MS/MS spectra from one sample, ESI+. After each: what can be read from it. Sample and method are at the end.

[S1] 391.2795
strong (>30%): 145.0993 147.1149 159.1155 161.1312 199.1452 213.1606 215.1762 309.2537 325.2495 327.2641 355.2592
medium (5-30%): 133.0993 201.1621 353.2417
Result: Neutral losses: 2 H2O to 355.2592, CH2O2 + H2O to 327.2641. tR 5.9 min.

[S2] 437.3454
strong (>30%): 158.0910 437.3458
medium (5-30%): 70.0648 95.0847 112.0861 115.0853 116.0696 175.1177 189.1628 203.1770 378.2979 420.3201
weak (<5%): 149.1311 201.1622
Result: Fragments with one fitting formula: 95.0847 C7H11+, 70.0648 C4H8N+. tR 6.3 min.

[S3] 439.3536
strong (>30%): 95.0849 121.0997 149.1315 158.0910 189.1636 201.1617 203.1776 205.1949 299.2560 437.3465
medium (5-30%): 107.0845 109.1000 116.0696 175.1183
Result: Fragments with one fitting formula: 95.0849 C7H11+. tR 6.4 min.

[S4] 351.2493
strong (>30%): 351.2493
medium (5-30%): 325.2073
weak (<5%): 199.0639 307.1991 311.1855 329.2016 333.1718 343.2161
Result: Best ion formula, uncertain: C19H36NaO4+. Another ion of the same compound would help confirm this. tR 6.7 min.

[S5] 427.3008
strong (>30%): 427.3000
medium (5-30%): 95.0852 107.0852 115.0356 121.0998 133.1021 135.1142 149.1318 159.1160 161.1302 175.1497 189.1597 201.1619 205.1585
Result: Fragments with one fitting formula: 159.1160 C12H15+, 149.1318 C11H17+, 107.0852 C8H11+, 95.0852 C7H11+. tR 6.8 min.

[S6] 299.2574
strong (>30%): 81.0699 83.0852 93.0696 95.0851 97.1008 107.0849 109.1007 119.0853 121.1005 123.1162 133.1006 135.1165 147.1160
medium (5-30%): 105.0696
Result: A weak lead: FA 18:1;O, C18H34O3, [M+H]+. tR 6.9 min.
Annotated peaks: 147.1160 = C11H15+ (loss of C7H20O3); 135.1165 = C10H15+ (loss of C8H20O3); 133.1006 = C10H13+ (loss of C8H22O3); 123.1162 = C9H15+ (loss of C9H20O3); 121.1005 = C9H13+ (loss of C9H22O3); 119.0853 = C9H11+ (loss of C9H24O3); 109.1007 = C8H13+ (loss of C10H22O3); 107.0849 = C8H11+ (loss of C10H24O3); 105.0696 = C8H9+ (loss of C10H26O3); 97.1008 = C7H13+; 95.0851 = C7H11+; 93.0696 = C7H9+; 83.0852 = C6H11+; 81.0699 = C6H9+

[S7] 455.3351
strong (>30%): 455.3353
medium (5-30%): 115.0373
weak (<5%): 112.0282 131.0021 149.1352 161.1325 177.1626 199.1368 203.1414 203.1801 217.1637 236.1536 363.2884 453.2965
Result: Likely formula C24H48O6 ([M+Na]+, ion C24H48NaO6+). This scan alone may not settle the call. tR 7.4 min.
Annotated peaks: 455.3353 = precursor; 203.1801 = C15H23+; 161.1325 = C12H17+; 115.0373 = C3H8NaO3+

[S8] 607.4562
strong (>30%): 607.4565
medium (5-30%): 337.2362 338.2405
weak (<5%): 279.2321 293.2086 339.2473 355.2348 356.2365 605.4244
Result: Best ion formula, uncertain: C34H64NaO7+. tR 7.5 min.
Annotated peaks: 607.4565 = precursor; 293.2086 = C16H30NaO3+

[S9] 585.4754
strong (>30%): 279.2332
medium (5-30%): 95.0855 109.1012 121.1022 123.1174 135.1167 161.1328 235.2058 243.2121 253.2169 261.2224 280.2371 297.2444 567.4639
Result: Best ion formula, uncertain: C34H65O7+. tR 7.5 min.

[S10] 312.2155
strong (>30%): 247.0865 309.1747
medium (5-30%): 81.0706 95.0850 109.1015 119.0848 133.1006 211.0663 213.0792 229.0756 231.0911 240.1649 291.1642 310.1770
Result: Fragments with one fitting formula: 133.1006 C10H13+, 119.0848 C9H11+, 109.1015 C8H13+, 95.0850 C7H11+. tR 7.5 min.

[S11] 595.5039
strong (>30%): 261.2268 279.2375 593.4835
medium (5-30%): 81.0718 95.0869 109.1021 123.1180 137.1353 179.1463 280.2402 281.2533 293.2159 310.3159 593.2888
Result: Not annotated. tR 8.6 min.

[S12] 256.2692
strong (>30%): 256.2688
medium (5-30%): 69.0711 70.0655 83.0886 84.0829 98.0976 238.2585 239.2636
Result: Neutral losses: H2O to 238.2585. tR 8.7 min.

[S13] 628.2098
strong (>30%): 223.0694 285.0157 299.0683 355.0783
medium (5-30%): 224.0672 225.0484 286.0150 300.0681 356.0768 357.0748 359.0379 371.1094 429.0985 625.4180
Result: No confident match or formula. tR 8.8 min.

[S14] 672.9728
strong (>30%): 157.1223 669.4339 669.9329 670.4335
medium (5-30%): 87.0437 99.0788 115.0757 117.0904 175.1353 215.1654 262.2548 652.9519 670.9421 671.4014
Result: Fragments with one fitting formula: 157.1223 C9H17O2+, 115.0757 C6H11O2+, 87.0437 C4H7O2+. tR 9.3 min.

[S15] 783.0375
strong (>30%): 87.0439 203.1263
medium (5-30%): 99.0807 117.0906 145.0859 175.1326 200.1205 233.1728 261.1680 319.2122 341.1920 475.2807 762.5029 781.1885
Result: Fragments with one fitting formula: 145.0859 C7H13O3+, 99.0807 C6H11O+, 87.0439 C4H7O2+. tR 9.4 min.

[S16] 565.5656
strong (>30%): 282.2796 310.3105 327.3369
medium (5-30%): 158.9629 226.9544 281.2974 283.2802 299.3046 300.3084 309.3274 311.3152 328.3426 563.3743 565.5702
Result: Best ion formula, uncertain: C36H73N2O2+. This spectrum alone may not be enough to confirm it. tR 9.4 min.
Annotated peaks: 565.5702 = precursor; 327.3369 = C20H43N2O+; 310.3105 = C20H40NO+; 309.3274 = C20H41N2+; 299.3046 = C18H39N2O+; 282.2796 = C18H36NO+
Ranked candidates for C36H72N2O2 [M+H]+: N-[2-(hexadecanoylamino)ethyl]octadecanamide, CCCCCCCCCCCCCCCCCC(=O)NCCNC(=O)CCCCCCCCCCCCCCC, p=11%; CCCCCCCCCCCCCCCC(=O)NCCN(CC)C(=O)CCCCCCCCCCCCCCC (in silico), p=5%; other, p=84%

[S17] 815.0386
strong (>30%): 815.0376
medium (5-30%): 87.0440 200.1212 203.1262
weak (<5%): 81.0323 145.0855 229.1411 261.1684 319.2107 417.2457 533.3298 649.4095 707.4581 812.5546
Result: Fragments with one fitting formula: 87.0440 C4H7O2+. tR 9.6 min.

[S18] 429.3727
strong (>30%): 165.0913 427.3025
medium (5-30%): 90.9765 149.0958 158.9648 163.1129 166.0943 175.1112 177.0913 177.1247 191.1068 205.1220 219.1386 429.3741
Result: Likely formula C29H48O2 ([M+H]+, ion C29H49O2+). Class: Prenol lipids. tR 9.6 min.
Annotated peaks: 429.3741 = precursor; 219.1386 = C14H19O2+; 205.1220 = C13H17O2+; 191.1068 = C12H15O2+; 177.0913 = C11H13O2+; 175.1112 = C12H15O+; 165.0913 = C10H13O2+; 149.0958 = C10H13O+
Ranked candidates for C29H48O2 [M+H]+: Cc1c(C)c2c(c(C)c1O)CCC(C)(C=CCC(C)CCCC(C)CCCC(C)C)O2, p=25%; Cc1c(C)c2c(c(C)c1O)CCC(C)(CCCC(C)CCCC(C)CCC1CC1C)O2, p=4%; C=C(C)C(CCC(C)CCCC(C)C)CCC1(C)CCc2c(C)c(O)c(C)c(C)c2O1, p=3%; other, p=68%

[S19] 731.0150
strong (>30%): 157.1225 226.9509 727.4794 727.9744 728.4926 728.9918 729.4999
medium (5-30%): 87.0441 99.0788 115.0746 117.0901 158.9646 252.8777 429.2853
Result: Fragments with one fitting formula: 157.1225 C9H17O2+, 87.0441 C4H7O2+. tR 9.7 min.

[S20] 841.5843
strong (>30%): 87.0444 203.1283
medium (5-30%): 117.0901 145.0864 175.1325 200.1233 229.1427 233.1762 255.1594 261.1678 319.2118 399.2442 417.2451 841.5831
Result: Fragments with one fitting formula: 145.0864 C7H13O3+, 87.0444 C4H7O2+. tR 9.7 min.

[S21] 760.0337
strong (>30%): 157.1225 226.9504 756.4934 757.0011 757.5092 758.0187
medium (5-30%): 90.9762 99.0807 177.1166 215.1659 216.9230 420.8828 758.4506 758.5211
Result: Fragments with one fitting formula: 157.1225 C9H17O2+, 99.0807 C6H11O+. tR 9.9 min.

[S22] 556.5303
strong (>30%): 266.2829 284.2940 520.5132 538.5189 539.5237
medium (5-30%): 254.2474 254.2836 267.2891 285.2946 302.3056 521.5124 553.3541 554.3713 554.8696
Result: Best ion formula, uncertain: C34H70NO4+. This spectrum alone may not be enough to confirm it. tR 10.0 min.
Annotated peaks: 538.5189 = C34H68NO3+ (loss of H2O); 302.3056 = C18H40NO2+; 284.2940 = C18H38NO+; 266.2829 = C18H36N+; 254.2836 = C17H36N+; 254.2474 = C16H32NO+

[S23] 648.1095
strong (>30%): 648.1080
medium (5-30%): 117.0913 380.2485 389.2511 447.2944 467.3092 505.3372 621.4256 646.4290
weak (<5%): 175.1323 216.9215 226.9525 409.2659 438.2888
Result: Fragments with one fitting formula: 117.0913 C6H13O2+. tR 10.6 min.

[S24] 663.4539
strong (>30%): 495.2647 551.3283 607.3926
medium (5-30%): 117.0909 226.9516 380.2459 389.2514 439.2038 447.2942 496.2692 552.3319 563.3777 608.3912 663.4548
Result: [M+H]+ of C42H63O4P; a weak lead is Tris(2,4-di-tert-butylphenyl)phosphate, CC(C)(C)c1ccc(OP(=O)(Oc2ccc(C(C)(C)C)cc2C(C)(C)C)Oc2ccc(C(C)(C)C)cc2C(C)(C)C)c(C(C)(C)C)c1 or something close to it. tR 10.9 min.
Annotated peaks: 663.4548 = precursor; 607.3926 = C38H56O4P+ (loss of C4H8); 551.3283 = C34H48O4P+ (loss of C8H16); 495.2647 = C30H40O4P+ (loss of C12H24); 439.2038 = C26H32O4P+; 380.2459 = C22H37O3P+•
Ranked candidates for C42H63O4P [M+H]+: Tris(2,4-di-tert-butylphenyl)phosphate, CC(C)(C)c1ccc(OP(=O)(Oc2ccc(C(C)(C)C)cc2C(C)(C)C)Oc2ccc(C(C)(C)C)cc2C(C)(C)C)c(C(C)(C)C)c1, p=43%; tris(2,6-ditert-butylphenyl) phosphate, CC(C)(C)c1cccc(C(C)(C)C)c1OP(=O)(Oc1c(C(C)(C)C)cccc1C(C)(C)C)Oc1c(C(C)(C)C)cccc1C(C)(C)C, p=4%; tris(2,5-ditert-butylphenyl) phosphate, CC(C)(C)c1ccc(C(C)(C)C)c(OP(=O)(Oc2cc(C(C)(C)C)ccc2C(C)(C)C)Oc2cc(C(C)(C)C)ccc2C(C)(C)C)c1, p=3%; other, p=50%

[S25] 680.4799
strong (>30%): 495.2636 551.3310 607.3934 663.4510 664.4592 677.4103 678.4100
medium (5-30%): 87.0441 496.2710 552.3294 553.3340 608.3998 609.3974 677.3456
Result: Best ion formula, uncertain: C42H67NO4P+. tR 11.0 min.

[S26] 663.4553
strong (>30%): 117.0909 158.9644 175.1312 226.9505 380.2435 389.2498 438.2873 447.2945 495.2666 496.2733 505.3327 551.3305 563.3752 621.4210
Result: The ion is C42H64O4P+. This scan alone may not settle the call. tR 11.0 min.

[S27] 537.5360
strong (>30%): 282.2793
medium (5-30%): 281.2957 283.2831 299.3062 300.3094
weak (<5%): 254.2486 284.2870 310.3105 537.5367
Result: [M+H]+ of C34H68N2O2; a weak lead is N-[2-(hexadecanoylamino)ethyl]hexadecanamide, CCCCCCCCCCCCCCCC(=O)NCCNC(=O)CCCCCCCCCCCCCCC or something close to it. tR 11.0 min.
Annotated peaks: 537.5367 = precursor; 299.3062 = C18H39N2O+; 282.2793 = C18H36NO+; 281.2957 = C18H37N2+
Ranked candidates for C34H68N2O2 [M+H]+: N-[2-(hexadecanoylamino)ethyl]hexadecanamide, CCCCCCCCCCCCCCCC(=O)NCCNC(=O)CCCCCCCCCCCCCCC, p=68%; other, p=32%

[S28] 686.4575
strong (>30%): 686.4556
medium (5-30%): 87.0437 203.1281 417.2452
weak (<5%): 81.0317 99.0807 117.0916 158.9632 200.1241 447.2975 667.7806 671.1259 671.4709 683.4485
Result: Fragments with one fitting formula: 117.0916 C6H13O2+, 99.0807 C6H11O+, 87.0437 C4H7O2+. tR 11.1 min.

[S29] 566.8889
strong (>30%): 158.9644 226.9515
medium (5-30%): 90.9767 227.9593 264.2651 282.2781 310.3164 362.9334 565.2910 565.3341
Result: Reads as inorganic or metal-containing ion. tR 11.2 min.

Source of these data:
Sample origin: Mus musculus
Mass spectrometer: maXis
Study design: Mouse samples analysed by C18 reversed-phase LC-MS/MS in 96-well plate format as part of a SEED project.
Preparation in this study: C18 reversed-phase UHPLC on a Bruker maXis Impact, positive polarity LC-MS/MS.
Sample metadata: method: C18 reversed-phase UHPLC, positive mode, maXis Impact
Dataset: SEED - select analysis files
